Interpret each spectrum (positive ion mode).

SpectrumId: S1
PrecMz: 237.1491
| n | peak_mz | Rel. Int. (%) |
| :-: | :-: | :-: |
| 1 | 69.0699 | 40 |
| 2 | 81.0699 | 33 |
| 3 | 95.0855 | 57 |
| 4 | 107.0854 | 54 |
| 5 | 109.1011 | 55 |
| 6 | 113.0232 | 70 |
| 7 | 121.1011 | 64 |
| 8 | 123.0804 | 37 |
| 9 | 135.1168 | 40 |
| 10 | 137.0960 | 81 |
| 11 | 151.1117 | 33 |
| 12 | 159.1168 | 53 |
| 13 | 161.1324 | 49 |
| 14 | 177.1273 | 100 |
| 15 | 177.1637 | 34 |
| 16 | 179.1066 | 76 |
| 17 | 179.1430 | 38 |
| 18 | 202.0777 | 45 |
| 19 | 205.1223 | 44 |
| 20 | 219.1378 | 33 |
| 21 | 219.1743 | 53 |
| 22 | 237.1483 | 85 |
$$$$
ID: C14H21O3+; most likely C14H20O3 as [M+H]+. No structure assigned. A better scan would help confirm this. RT 8.8 min.
Fragment ions: 69.0699 C5H9+ | 81.0699 C6H9+ | 95.0855 C7H11+ | 107.0854 C8H11+ | 109.1011 C8H13+ | 113.0232 C5H5O3+ | 135.1168 C10H15+ | 137.0960 C9H13O+ | 151.1117 C10H15O+ (C4H6O2 lost) | 159.1168 C12H15+ (C2H6O3 lost) | 161.1324 C12H17+ (C2H4O3 lost) | 177.1273 C12H17O+ (C2H4O2 lost) | 179.1066 C11H15O2+ (C3H6O lost) | 179.1430 C12H19O+ (C2H2O2 lost) | 205.1223 C13H17O2+ (CH4O lost) | 219.1378 C14H19O2+ (H2O lost) | 237.1483 precursor

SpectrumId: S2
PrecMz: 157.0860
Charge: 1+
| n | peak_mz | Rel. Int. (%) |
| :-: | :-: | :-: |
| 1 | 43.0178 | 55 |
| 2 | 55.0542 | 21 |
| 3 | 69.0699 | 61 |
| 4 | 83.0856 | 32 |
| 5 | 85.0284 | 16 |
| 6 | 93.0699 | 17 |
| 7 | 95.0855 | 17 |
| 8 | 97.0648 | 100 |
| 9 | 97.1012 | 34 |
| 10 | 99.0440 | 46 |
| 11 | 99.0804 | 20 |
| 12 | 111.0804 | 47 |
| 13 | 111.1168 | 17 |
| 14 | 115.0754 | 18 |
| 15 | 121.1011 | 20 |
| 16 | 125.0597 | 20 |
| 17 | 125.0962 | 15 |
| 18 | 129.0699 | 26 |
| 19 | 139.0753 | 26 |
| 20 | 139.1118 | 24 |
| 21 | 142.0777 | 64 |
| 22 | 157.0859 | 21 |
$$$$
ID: C8H13O3+; most likely C8H12O3 as [M+H]+. No structure assigned. RT 9.6 min.
Fragment ions: 43.0178 C2H3O+ | 55.0542 C4H7+ | 69.0699 C5H9+ (C3H4O3 lost) | 83.0856 C6H11+ (C2H2O3 lost) | 85.0284 C4H5O2+ (C4H8O lost) | 93.0699 C7H9+ (CH2O2 + H2O lost) | 95.0855 C7H11+ (CH2O3 lost) | 97.0648 C6H9O+ (C2H4O2 lost) | 99.0440 C5H7O2+ (C3H6O lost) | 99.0804 C6H11O+ (C2H2O2 lost) | 111.0804 C7H11O+ (CH2O2 lost) | 115.0754 C6H11O2+ (C2H2O lost) | 125.0597 C7H9O2+ (CH4O lost) | 139.0753 C8H11O2+ (H2O lost) | 157.0859 precursor

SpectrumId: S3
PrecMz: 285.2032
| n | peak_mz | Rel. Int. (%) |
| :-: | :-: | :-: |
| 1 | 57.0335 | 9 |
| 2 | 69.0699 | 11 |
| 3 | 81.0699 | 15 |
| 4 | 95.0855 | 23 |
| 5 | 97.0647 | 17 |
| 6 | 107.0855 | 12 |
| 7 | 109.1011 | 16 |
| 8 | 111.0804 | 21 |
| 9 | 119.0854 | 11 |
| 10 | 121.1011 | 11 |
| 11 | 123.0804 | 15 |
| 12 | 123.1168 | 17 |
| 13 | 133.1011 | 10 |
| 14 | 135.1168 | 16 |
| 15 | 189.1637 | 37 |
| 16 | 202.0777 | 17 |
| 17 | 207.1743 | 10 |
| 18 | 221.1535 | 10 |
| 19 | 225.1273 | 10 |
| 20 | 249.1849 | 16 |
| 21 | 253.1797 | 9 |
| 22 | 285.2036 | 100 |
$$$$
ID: Ion formula probably C14H30NaO4+. This ion alone may not settle the call. RT 8.9 min.
Fragment ions: 57.0335 C3H5O+ | 69.0699 C5H9+ | 81.0699 C6H9+ | 95.0855 C7H11+ | 97.0647 C6H9O+ | 107.0855 C8H11+ | 109.1011 C8H13+ | 111.0804 C7H11O+ | 119.0854 C9H11+ | 123.1168 C9H15+ | 133.1011 C10H13+ | 135.1168 C10H15+ | 189.1637 C14H21+ (H9NaO4 lost) | 207.1743 C14H23O+ (H7NaO3 lost) | 285.2036 precursor

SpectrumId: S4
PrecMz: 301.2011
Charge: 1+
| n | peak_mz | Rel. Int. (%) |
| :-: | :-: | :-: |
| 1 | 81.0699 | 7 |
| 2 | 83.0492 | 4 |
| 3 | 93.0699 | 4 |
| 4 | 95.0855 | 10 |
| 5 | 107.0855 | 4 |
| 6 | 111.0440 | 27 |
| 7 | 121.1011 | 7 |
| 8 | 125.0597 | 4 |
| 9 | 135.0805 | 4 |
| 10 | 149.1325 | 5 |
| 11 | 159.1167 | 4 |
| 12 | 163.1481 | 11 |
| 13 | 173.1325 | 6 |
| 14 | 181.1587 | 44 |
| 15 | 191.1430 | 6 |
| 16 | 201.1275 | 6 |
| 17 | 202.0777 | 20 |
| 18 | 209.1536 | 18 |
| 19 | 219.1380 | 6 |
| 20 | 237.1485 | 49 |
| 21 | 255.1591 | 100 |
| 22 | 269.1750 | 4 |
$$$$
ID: C16H29O5+; most likely C16H28O5 as [M+H]+. No structure assigned. RT 9.5 min.
Fragment ions: 81.0699 C6H9+ | 95.0855 C7H11+ | 107.0855 C8H11+ | 111.0440 C6H7O2+ | 125.0597 C7H9O2+ | 135.0805 C9H11O+ | 149.1325 C11H17+ | 163.1481 C12H19+ | 173.1325 C13H17+ | 181.1587 C12H21O+ | 191.1430 C13H19O+ | 201.1275 C14H17O+ | 209.1536 C13H21O2+ (C3H8O3 lost) | 219.1380 C14H19O2+ (C2H10O3 lost) | 237.1485 C14H21O3+ (C2H8O2 lost) | 255.1591 C14H23O4+ (C2H6O lost)

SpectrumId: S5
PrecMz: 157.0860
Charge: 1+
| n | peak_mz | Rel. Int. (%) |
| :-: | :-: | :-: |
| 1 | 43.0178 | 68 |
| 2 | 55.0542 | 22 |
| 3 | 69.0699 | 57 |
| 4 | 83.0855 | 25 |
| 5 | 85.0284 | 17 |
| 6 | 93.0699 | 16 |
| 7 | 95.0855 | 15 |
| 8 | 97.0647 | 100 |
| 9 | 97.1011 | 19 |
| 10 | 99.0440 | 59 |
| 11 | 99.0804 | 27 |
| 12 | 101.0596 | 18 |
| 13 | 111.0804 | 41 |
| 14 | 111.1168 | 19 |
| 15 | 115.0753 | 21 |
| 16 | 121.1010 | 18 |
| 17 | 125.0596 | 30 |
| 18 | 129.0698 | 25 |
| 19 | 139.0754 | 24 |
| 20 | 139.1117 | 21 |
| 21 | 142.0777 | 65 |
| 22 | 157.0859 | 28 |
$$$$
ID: C8H13O3+; most likely C8H12O3 as [M+H]+. No structure assigned. RT 9.7 min.
Fragment ions: 43.0178 C2H3O+ | 55.0542 C4H7+ | 69.0699 C5H9+ (C3H4O3 lost) | 83.0855 C6H11+ (C2H2O3 lost) | 85.0284 C4H5O2+ (C4H8O lost) | 93.0699 C7H9+ (CH2O2 + H2O lost) | 95.0855 C7H11+ (CH2O3 lost) | 97.0647 C6H9O+ (C2H4O2 lost) | 99.0440 C5H7O2+ (C3H6O lost) | 99.0804 C6H11O+ (C2H2O2 lost) | 101.0596 C5H9O2+ (C3H4O lost) | 111.0804 C7H11O+ (CH2O2 lost) | 115.0753 C6H11O2+ (C2H2O lost) | 125.0596 C7H9O2+ (CH4O lost) | 139.0754 C8H11O2+ (H2O lost) | 157.0859 precursor

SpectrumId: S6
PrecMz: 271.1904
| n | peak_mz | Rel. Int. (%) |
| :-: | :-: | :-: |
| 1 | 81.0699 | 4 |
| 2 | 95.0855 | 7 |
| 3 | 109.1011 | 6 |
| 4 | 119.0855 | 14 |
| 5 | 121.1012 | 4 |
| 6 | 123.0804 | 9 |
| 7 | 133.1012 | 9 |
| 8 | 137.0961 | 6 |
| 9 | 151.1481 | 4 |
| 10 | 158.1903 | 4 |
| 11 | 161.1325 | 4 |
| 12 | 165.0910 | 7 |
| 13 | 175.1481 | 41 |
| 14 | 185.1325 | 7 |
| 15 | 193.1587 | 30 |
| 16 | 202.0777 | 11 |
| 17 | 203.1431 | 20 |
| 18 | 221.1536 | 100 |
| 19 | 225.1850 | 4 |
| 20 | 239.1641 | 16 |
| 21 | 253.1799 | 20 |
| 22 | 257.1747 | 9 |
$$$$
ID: A weak lead: FA 14:2;O2 methyl ester, C15H26O4, [M+H]+. RT 9.2 min.
Fragment ions: 81.0699 C6H9+ | 95.0855 C7H11+ | 109.1011 C8H13+ | 119.0855 C9H11+ | 133.1012 C10H13+ | 137.0961 C9H13O+ | 161.1325 C12H17+ | 175.1481 C13H19+ (C2H8O4 lost) | 185.1325 C14H17+ (CH10O4 lost) | 193.1587 C13H21O+ (C2H6O3 lost) | 203.1431 C14H19O+ (CH8O3 lost) | 221.1536 C14H21O2+ (CH6O2 lost) | 225.1850 C14H25O2+ (CH2O2 lost) | 239.1641 C14H23O3+ (CH4O lost) | 253.1799 C15H25O3+ (H2O lost) | 257.1747 C14H25O4+ (CH2 lost)

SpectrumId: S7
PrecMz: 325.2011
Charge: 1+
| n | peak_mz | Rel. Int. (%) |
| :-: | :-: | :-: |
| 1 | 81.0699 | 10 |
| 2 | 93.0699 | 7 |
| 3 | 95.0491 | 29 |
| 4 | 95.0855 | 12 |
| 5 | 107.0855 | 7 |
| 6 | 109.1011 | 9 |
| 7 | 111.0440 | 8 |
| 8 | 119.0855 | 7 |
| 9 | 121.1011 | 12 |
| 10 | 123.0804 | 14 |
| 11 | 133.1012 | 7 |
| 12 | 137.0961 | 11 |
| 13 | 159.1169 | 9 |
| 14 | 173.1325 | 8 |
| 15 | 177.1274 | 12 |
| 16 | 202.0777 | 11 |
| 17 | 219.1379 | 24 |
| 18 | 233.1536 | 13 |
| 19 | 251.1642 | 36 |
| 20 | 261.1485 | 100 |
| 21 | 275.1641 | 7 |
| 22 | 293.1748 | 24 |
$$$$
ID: C18H29O5+; most likely C18H28O5 as [M+H]+. No structure assigned. RT 9.0 min.
Fragment ions: 81.0699 C6H9+ | 93.0699 C7H9+ | 95.0491 C6H7O+ | 95.0855 C7H11+ | 107.0855 C8H11+ | 109.1011 C8H13+ | 111.0440 C6H7O2+ | 119.0855 C9H11+ | 133.1012 C10H13+ | 137.0961 C9H13O+ | 159.1169 C12H15+ | 173.1325 C13H17+ | 177.1274 C12H17O+ | 219.1379 C14H19O2+ | 233.1536 C15H21O2+ (C3H8O3 lost) | 251.1642 C15H23O3+ (C3H6O2 lost) | 261.1485 C16H21O3+ (C2H8O2 lost) | 275.1641 C17H23O3+ (CH6O2 lost) | 293.1748 C17H25O4+ (CH4O lost)

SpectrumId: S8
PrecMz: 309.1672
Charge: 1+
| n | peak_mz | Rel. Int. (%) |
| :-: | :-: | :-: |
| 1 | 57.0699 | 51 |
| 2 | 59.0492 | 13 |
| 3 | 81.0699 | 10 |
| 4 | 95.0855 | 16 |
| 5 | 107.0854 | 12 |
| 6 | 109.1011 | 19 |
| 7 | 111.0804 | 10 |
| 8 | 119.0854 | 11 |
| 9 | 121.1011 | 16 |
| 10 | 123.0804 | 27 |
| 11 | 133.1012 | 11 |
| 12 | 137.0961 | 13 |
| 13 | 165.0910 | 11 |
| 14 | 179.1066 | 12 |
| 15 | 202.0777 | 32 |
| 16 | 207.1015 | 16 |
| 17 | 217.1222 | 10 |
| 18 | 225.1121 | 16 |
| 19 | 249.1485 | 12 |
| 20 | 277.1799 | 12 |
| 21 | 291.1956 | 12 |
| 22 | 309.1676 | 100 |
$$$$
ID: C15H26NaO5+; most likely C15H26O5 as [M+Na]+. No structure assigned. This ion alone may not settle the call. RT 8.7 min.
Fragment ions: 57.0699 C4H9+ | 59.0492 C3H7O+ | 81.0699 C6H9+ | 95.0855 C7H11+ | 107.0854 C8H11+ | 109.1011 C8H13+ | 111.0804 C7H11O+ | 119.0854 C9H11+ | 133.1012 C10H13+ | 137.0961 C9H13O+ | 165.0910 C10H13O2+ | 179.1066 C11H15O2+ | 207.1015 C12H15O3+ | 217.1222 C14H17O2+ (CH9NaO3 lost) | 225.1121 C12H17O4+ (C3H9NaO lost) | 249.1485 C15H21O3+ (H5NaO2 lost) | 309.1676 precursor

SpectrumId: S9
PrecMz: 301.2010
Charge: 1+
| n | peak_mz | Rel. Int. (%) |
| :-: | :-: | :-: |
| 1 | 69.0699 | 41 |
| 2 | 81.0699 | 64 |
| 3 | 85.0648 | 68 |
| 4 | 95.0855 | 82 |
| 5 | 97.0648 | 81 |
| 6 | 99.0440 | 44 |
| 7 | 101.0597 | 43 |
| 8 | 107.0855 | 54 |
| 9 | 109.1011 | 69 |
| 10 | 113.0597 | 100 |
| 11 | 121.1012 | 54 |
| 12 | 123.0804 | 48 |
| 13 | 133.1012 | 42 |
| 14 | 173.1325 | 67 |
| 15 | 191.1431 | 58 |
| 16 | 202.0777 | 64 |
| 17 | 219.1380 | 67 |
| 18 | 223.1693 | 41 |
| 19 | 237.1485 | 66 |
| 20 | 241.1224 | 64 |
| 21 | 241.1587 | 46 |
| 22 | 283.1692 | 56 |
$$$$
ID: C16H29O5+; most likely C16H28O5 as [M+H]+. No structure assigned. RT 9.2 min.
Fragment ions: 69.0699 C5H9+ | 81.0699 C6H9+ | 85.0648 C5H9O+ | 95.0855 C7H11+ | 97.0648 C6H9O+ | 99.0440 C5H7O2+ | 101.0597 C5H9O2+ | 107.0855 C8H11+ | 109.1011 C8H13+ | 113.0597 C6H9O2+ | 133.1012 C10H13+ | 173.1325 C13H17+ | 191.1431 C13H19O+ | 219.1380 C14H19O2+ (C2H10O3 lost) | 223.1693 C14H23O2+ (C2H6O3 lost) | 237.1485 C14H21O3+ (C2H8O2 lost)

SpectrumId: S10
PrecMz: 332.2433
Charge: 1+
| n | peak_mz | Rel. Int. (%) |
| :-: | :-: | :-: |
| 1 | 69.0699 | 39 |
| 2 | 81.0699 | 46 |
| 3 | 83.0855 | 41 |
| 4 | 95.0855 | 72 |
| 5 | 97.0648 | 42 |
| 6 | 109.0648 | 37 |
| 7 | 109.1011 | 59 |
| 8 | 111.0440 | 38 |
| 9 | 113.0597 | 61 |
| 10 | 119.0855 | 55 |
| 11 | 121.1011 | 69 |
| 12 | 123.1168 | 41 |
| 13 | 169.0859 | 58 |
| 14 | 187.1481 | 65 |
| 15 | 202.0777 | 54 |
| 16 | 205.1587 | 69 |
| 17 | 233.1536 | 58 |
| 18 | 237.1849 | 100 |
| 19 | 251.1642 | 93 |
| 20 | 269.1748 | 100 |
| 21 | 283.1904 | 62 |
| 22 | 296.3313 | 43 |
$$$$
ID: C17H34NO5+; most likely C17H30O5 as [M+NH4]+. No structure assigned. RT 9.6 min.
Fragment ions: 69.0699 C5H9+ | 81.0699 C6H9+ | 83.0855 C6H11+ | 95.0855 C7H11+ | 97.0648 C6H9O+ | 109.0648 C7H9O+ | 109.1011 C8H13+ | 111.0440 C6H7O2+ | 113.0597 C6H9O2+ | 119.0855 C9H11+ | 123.1168 C9H15+ | 169.0859 C9H13O3+ | 187.1481 C14H19+ | 205.1587 C14H21O+ | 233.1536 C15H21O2+ (C2H13NO3 lost) | 237.1849 C15H25O2+ (C2H9NO3 lost) | 251.1642 C15H23O3+ (C2H11NO2 lost) | 269.1748 C15H25O4+ (C2H9NO lost) | 283.1904 C16H27O4+ (CH7NO lost)

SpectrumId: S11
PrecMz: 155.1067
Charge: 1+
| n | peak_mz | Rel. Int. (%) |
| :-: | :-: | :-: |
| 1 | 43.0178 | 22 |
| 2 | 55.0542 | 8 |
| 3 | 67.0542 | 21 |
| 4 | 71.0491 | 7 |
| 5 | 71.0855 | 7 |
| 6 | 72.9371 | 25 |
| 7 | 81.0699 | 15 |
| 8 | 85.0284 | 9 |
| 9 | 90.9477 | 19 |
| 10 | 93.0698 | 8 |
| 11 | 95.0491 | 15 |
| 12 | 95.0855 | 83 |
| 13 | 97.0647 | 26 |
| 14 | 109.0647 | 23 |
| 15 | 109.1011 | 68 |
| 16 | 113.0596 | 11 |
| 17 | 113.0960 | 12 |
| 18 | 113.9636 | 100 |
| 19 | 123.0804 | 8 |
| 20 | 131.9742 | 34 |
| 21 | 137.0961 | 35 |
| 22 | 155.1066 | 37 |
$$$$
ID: C9H15O2+; most likely C9H14O2 as [M+H]+. No structure assigned. RT 8.4 min.
Fragment ions: 43.0178 C2H3O+ | 55.0542 C4H7+ | 67.0542 C5H7+ (C4H8O2 lost) | 71.0491 C4H7O+ (C5H8O lost) | 71.0855 C5H11+ (C4H4O2 lost) | 81.0699 C6H9+ (C3H6O2 lost) | 85.0284 C4H5O2+ (C5H10 lost) | 93.0698 C7H9+ (C2H6O2 lost) | 95.0491 C6H7O+ (C3H8O lost) | 95.0855 C7H11+ (C2H4O2 lost) | 97.0647 C6H9O+ (C3H6O lost) | 109.0647 C7H9O+ (C2H6O lost) | 109.1011 C8H13+ (CH2O2 lost) | 113.0596 C6H9O2+ (C3H6 lost) | 113.0960 C7H13O+ (C2H2O lost) | 137.0961 C9H13O+ (H2O lost) | 155.1066 precursor
Ranked candidates for C9H14O2 [M+H]+: 4-Oxo-2-nonenal, CCCCCC(=O)C=CC=O (7%) | 5-pentyl-3H-furan-2-one, CCCCCC1=CCC(=O)O1 (7%) | 2-propan-2-ylcyclohexane-1,4-dione, CC(C)C1CC(=O)CCC1=O (3%) | none of these (83%)

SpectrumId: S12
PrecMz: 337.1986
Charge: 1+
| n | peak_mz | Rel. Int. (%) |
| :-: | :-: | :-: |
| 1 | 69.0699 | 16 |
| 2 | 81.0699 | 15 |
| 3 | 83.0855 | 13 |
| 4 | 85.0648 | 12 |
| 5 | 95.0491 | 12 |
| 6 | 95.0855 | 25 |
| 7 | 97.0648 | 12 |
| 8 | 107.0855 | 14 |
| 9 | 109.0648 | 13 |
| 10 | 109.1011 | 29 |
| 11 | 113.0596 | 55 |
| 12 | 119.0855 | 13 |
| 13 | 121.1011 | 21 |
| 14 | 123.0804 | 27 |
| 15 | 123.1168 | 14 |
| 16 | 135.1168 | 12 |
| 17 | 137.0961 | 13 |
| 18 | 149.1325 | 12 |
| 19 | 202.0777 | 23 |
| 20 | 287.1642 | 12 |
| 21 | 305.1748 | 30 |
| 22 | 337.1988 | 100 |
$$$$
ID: Ion formula probably C17H30NaO5+. This ion alone may not settle the call. RT 9.5 min.
Fragment ions: 69.0699 C5H9+ | 81.0699 C6H9+ | 83.0855 C6H11+ | 85.0648 C5H9O+ | 95.0491 C6H7O+ | 95.0855 C7H11+ | 97.0648 C6H9O+ | 107.0855 C8H11+ | 109.0648 C7H9O+ | 109.1011 C8H13+ | 113.0596 C6H9O2+ | 119.0855 C9H11+ | 123.1168 C9H15+ | 135.1168 C10H15+ | 137.0961 C9H13O+ | 149.1325 C11H17+ | 337.1988 precursor

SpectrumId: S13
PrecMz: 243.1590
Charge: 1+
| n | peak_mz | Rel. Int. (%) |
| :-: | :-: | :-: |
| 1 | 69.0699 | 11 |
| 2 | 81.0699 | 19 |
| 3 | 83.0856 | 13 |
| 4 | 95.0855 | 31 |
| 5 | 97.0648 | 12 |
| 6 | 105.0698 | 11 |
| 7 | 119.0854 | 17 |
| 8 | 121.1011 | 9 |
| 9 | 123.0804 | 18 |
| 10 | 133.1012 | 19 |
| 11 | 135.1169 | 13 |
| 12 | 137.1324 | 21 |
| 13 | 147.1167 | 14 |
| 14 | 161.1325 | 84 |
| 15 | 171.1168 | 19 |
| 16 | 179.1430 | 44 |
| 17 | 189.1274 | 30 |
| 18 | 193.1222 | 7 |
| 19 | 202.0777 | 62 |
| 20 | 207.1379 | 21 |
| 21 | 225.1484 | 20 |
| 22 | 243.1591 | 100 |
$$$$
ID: C13H23O4+; most likely C13H22O4 as [M+H]+. No structure assigned. Class: Fatty Acyls. RT 8.9 min.
Fragment ions: 69.0699 C5H9+ | 81.0699 C6H9+ | 83.0856 C6H11+ | 95.0855 C7H11+ | 97.0648 C6H9O+ | 105.0698 C8H9+ | 119.0854 C9H11+ | 133.1012 C10H13+ | 135.1169 C10H15+ | 137.1324 C10H17+ | 147.1167 C11H15+ (C2H8O4 lost) | 161.1325 C12H17+ (CH6O4 lost) | 171.1168 C13H15+ (H8O4 lost) | 179.1430 C12H19O+ (CH2O2 + H2O lost) | 189.1274 C13H17O+ (3 H2O lost) | 193.1222 C12H17O2+ (CH6O2 lost) | 207.1379 C13H19O2+ (2 H2O lost) | 225.1484 C13H21O3+ (H2O lost) | 243.1591 precursor

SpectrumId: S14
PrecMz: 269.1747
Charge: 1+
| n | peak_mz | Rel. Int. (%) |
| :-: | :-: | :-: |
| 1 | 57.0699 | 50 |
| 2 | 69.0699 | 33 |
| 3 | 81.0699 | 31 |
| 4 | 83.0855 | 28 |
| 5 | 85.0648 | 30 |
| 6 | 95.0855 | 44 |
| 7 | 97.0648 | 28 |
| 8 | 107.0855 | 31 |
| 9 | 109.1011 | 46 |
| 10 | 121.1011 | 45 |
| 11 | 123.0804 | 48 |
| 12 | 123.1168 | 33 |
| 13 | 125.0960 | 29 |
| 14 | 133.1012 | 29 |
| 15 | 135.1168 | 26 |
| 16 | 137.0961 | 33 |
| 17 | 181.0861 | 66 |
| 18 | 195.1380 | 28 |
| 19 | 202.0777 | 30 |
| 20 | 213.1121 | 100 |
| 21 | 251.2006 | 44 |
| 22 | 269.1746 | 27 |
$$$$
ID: C15H25O4+; most likely C15H24O4 as [M+H]+. No structure assigned. RT 9.6 min.
Fragment ions: 57.0699 C4H9+ | 69.0699 C5H9+ | 81.0699 C6H9+ | 83.0855 C6H11+ | 85.0648 C5H9O+ | 95.0855 C7H11+ | 97.0648 C6H9O+ | 107.0855 C8H11+ | 109.1011 C8H13+ | 123.1168 C9H15+ | 125.0960 C8H13O+ | 133.1012 C10H13+ | 135.1168 C10H15+ | 137.0961 C9H13O+ | 181.0861 C10H13O3+ (C5H12O lost) | 195.1380 C12H19O2+ (C3H6O2 lost) | 213.1121 C11H17O4+ (C4H8 lost) | 269.1746 precursor

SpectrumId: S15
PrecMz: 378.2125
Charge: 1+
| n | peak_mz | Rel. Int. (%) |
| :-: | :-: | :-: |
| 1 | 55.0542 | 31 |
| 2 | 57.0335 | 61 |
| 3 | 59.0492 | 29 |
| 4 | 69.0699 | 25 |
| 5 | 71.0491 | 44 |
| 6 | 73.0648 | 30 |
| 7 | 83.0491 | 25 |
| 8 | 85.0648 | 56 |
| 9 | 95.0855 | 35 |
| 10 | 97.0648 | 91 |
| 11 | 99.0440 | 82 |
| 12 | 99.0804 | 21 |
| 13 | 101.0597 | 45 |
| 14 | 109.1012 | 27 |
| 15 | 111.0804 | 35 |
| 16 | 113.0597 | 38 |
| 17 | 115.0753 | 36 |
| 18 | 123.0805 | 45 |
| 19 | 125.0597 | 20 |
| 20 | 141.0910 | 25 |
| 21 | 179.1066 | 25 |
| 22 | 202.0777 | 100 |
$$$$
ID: C17H32NO8+; most likely C17H28O8 as [M+NH4]+. No structure assigned. RT 9.0 min.
Fragment ions: 55.0542 C4H7+ | 57.0335 C3H5O+ | 59.0492 C3H7O+ | 69.0699 C5H9+ | 71.0491 C4H7O+ | 73.0648 C4H9O+ | 83.0491 C5H7O+ | 85.0648 C5H9O+ | 95.0855 C7H11+ | 97.0648 C6H9O+ | 99.0440 C5H7O2+ | 99.0804 C6H11O+ | 101.0597 C5H9O2+ | 109.1012 C8H13+ | 111.0804 C7H11O+ | 113.0597 C6H9O2+ | 115.0753 C6H11O2+ | 125.0597 C7H9O2+ | 141.0910 C8H13O2+ | 179.1066 C11H15O2+
Ranked candidates for C17H28O8 [M+NH4]+: C(OCC(COCC1CO1)(COCC1CO1)COCC1CO1)C1CO1 (12%) | none of these (88%)

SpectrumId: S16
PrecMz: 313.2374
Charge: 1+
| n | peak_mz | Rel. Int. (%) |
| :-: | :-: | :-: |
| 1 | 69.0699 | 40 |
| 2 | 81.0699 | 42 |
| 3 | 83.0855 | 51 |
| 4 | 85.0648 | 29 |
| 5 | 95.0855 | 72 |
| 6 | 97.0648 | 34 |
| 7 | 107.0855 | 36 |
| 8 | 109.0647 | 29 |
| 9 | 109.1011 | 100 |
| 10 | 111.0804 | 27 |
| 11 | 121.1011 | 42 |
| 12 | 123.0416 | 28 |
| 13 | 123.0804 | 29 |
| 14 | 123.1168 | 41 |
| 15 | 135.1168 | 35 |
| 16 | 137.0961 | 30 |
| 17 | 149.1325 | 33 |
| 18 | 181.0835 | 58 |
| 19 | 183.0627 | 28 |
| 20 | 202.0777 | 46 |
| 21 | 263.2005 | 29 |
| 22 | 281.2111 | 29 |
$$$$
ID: C18H33O4+; most likely C18H32O4 as [M+H]+. No structure assigned. RT 9.7 min.
Fragment ions: 69.0699 C5H9+ | 81.0699 C6H9+ | 83.0855 C6H11+ | 85.0648 C5H9O+ | 95.0855 C7H11+ | 97.0648 C6H9O+ | 107.0855 C8H11+ | 109.0647 C7H9O+ | 109.1011 C8H13+ | 111.0804 C7H11O+ | 123.1168 C9H15+ | 135.1168 C10H15+ | 137.0961 C9H13O+ | 149.1325 C11H17+ | 263.2005 C17H27O2+ (CH6O2 lost) | 281.2111 C17H29O3+ (CH4O lost)
Ranked candidates for C18H32O4 [M+H]+: plakortin, CCC=CC(CC)CC1(C)CC(CC)C(CC(=O)OC)OO1 (8%) | CCCCC(C)CC1(CC)OC1C(O)(C=CC(=O)OC)CC (3%) | none of these (89%)

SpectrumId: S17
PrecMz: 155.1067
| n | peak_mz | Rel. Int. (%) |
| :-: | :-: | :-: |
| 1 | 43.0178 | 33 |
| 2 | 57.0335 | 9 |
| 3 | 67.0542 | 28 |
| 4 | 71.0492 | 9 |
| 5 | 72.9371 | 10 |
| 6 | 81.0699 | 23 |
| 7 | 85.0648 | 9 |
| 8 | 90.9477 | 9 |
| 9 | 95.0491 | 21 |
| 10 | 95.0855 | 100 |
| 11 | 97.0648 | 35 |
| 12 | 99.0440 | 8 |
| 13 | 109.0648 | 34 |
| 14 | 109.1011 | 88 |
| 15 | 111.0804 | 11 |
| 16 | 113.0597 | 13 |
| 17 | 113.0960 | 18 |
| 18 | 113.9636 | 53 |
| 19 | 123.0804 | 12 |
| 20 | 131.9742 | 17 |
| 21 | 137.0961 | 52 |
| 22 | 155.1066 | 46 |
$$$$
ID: C9H15O2+; most likely C9H14O2 as [M+H]+. No structure assigned. RT 9.3 min.
Fragment ions: 43.0178 C2H3O+ | 57.0335 C3H5O+ (C6H10O lost) | 67.0542 C5H7+ (C4H8O2 lost) | 71.0492 C4H7O+ (C5H8O lost) | 81.0699 C6H9+ (C3H6O2 lost) | 85.0648 C5H9O+ (C4H6O lost) | 95.0491 C6H7O+ (C3H8O lost) | 95.0855 C7H11+ (C2H4O2 lost) | 97.0648 C6H9O+ (C3H6O lost) | 99.0440 C5H7O2+ (C4H8 lost) | 109.0648 C7H9O+ (C2H6O lost) | 109.1011 C8H13+ (CH2O2 lost) | 111.0804 C7H11O+ (C2H4O lost) | 113.0597 C6H9O2+ (C3H6 lost) | 113.0960 C7H13O+ (C2H2O lost) | 137.0961 C9H13O+ (H2O lost) | 155.1066 precursor

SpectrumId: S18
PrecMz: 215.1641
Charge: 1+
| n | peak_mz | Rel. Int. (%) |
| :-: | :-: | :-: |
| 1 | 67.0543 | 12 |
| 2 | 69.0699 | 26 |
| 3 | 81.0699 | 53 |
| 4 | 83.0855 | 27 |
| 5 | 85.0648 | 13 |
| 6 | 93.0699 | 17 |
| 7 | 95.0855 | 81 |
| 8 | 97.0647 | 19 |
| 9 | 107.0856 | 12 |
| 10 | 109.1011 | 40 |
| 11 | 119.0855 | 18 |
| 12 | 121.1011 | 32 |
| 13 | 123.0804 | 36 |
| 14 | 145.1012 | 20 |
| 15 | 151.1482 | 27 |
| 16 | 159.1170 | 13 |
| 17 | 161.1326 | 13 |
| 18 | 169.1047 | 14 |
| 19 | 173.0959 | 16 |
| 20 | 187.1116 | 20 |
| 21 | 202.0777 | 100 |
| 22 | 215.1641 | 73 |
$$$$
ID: C12H23O3+; most likely C12H22O3 as [M+H]+. No structure assigned. RT 9.3 min.
Fragment ions: 67.0543 C5H7+ | 69.0699 C5H9+ | 81.0699 C6H9+ | 83.0855 C6H11+ | 85.0648 C5H9O+ | 93.0699 C7H9+ | 95.0855 C7H11+ | 97.0647 C6H9O+ | 107.0856 C8H11+ | 109.1011 C8H13+ | 119.0855 C9H11+ (C3H12O3 lost) | 145.1012 C11H13+ (CH10O3 lost) | 151.1482 C11H19+ (CH2O2 + H2O lost) | 161.1326 C12H17+ (3 H2O lost) | 215.1641 precursor

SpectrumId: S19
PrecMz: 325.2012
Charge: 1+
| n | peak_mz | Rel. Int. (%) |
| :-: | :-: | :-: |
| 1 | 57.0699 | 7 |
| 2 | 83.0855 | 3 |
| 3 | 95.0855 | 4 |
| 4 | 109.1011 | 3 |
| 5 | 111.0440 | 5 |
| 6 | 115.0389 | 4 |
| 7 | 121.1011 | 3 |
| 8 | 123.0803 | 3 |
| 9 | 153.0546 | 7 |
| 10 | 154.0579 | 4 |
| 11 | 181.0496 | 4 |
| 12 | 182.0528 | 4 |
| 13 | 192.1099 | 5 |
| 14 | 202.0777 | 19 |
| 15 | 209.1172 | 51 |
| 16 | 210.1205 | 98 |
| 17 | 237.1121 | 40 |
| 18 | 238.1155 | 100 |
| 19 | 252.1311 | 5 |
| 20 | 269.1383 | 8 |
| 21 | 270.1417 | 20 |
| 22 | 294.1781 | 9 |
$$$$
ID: Ion formula probably C18H29O5+. A better scan would help confirm this. Some main peaks are unassigned, so the spectrum may be mixed. RT 9.6 min.

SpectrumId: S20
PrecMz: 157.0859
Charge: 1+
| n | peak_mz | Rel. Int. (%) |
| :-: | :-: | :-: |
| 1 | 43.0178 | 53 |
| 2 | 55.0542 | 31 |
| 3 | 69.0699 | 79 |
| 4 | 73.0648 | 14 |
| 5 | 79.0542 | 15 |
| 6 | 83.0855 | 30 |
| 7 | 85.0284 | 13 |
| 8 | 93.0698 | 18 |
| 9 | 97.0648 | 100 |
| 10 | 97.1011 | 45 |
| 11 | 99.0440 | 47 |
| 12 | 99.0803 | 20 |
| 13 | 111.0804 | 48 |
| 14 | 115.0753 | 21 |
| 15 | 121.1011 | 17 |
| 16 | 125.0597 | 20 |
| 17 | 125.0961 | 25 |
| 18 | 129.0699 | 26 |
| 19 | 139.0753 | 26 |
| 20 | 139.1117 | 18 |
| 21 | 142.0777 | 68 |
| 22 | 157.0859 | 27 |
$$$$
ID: C8H13O3+; most likely C8H12O3 as [M+H]+. No structure assigned. RT 9.3 min.
Fragment ions: 43.0178 C2H3O+ | 55.0542 C4H7+ | 69.0699 C5H9+ (C3H4O3 lost) | 73.0648 C4H9O+ (C4H4O2 lost) | 79.0542 C6H7+ (C2H6O3 lost) | 83.0855 C6H11+ (C2H2O3 lost) | 85.0284 C4H5O2+ (C4H8O lost) | 93.0698 C7H9+ (CH2O2 + H2O lost) | 97.0648 C6H9O+ (C2H4O2 lost) | 99.0440 C5H7O2+ (C3H6O lost) | 99.0803 C6H11O+ (C2H2O2 lost) | 111.0804 C7H11O+ (CH2O2 lost) | 115.0753 C6H11O2+ (C2H2O lost) | 125.0597 C7H9O2+ (CH4O lost) | 139.0753 C8H11O2+ (H2O lost) | 157.0859 precursor

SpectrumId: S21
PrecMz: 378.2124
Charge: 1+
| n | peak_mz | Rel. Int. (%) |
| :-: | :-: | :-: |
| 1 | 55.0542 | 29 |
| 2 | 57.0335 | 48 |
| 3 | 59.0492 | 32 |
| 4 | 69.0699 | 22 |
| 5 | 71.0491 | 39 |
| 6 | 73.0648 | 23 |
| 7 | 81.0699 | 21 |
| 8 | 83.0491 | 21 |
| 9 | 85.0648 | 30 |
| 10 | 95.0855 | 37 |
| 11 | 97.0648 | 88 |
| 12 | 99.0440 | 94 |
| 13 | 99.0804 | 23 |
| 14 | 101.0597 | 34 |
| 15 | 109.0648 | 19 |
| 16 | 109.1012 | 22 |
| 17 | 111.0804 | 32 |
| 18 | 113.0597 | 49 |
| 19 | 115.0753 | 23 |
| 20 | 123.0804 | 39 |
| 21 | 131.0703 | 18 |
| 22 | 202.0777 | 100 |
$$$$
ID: C17H32NO8+; most likely C17H28O8 as [M+NH4]+. No structure assigned. RT 9.2 min.
Fragment ions: 55.0542 C4H7+ | 57.0335 C3H5O+ | 59.0492 C3H7O+ | 69.0699 C5H9+ | 71.0491 C4H7O+ | 73.0648 C4H9O+ | 81.0699 C6H9+ | 83.0491 C5H7O+ | 85.0648 C5H9O+ | 95.0855 C7H11+ | 97.0648 C6H9O+ | 99.0440 C5H7O2+ | 99.0804 C6H11O+ | 101.0597 C5H9O2+ | 109.0648 C7H9O+ | 109.1012 C8H13+ | 111.0804 C7H11O+ | 113.0597 C6H9O2+ | 115.0753 C6H11O2+ | 131.0703 C6H11O3+
Ranked candidates for C17H28O8 [M+NH4]+: C(OCC(COCC1CO1)(COCC1CO1)COCC1CO1)C1CO1 (13%) | none of these (87%)

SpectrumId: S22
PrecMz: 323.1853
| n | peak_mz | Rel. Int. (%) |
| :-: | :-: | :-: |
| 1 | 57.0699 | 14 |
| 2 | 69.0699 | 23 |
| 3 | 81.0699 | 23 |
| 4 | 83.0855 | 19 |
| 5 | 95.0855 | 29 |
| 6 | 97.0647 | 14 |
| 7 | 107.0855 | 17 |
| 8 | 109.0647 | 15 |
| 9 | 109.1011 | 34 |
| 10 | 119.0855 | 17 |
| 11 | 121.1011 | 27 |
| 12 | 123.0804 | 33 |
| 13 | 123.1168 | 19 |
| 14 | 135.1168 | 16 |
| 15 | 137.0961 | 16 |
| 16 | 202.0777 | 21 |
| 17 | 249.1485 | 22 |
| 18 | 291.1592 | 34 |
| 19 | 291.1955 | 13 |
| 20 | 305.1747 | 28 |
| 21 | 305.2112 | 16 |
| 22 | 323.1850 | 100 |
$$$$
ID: Ion formula probably C18H27O5+. A better scan would help confirm this. RT 9.6 min.
Fragment ions: 57.0699 C4H9+ | 69.0699 C5H9+ | 81.0699 C6H9+ | 83.0855 C6H11+ | 95.0855 C7H11+ | 97.0647 C6H9O+ | 107.0855 C8H11+ | 109.0647 C7H9O+ | 109.1011 C8H13+ | 119.0855 C9H11+ | 123.1168 C9H15+ | 135.1168 C10H15+ | 137.0961 C9H13O+ | 249.1485 C15H21O3+ (C3H6O2 lost) | 291.1592 C17H23O4+ (CH4O lost) | 305.1747 C18H25O4+ (H2O lost) | 323.1850 precursor

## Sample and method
Instrument: Orbitrap Exploris 120
Preparation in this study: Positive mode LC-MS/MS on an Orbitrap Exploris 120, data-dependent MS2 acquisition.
Sample: method: positive mode, MS2, Orbitrap Exploris 120; material: algal extract mixed with marine dissolved organic matter
Dataset: DOM Interlab LCMS Study - Lab 19
Tags: Marine DOM, Algal Extract, Interlab LCMS Study
